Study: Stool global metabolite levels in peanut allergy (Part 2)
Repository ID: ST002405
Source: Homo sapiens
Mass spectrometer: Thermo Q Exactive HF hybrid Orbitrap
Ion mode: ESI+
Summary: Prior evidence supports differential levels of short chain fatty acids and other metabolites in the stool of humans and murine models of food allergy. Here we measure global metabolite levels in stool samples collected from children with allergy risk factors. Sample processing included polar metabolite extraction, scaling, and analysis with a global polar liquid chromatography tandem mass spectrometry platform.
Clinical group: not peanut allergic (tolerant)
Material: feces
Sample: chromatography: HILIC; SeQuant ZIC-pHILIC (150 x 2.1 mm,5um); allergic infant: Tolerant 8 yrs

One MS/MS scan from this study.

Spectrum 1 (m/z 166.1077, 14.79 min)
data = [(166.108, 999, "precursor"), (120.081, 635), (148.097, 254, "C6H14NO3+"), (67.055, 178, "C5H7+"), (103.055, 111), (130.087, 95, "C6H12NO2+"), (113.060, 90, "C6H9O2+"), (95.050, 82, "C6H7O+"), (60.045, 82, "C2H6NO+"), (83.050, 38, "C5H7O+"), (87.969, 33), (69.034, 29, "C4H5O+"), (85.066, 29, "C5H9O+"), (83.951, 27)]
ID: Tentative composition C6H16NO4+. Estimated probability 0.76.
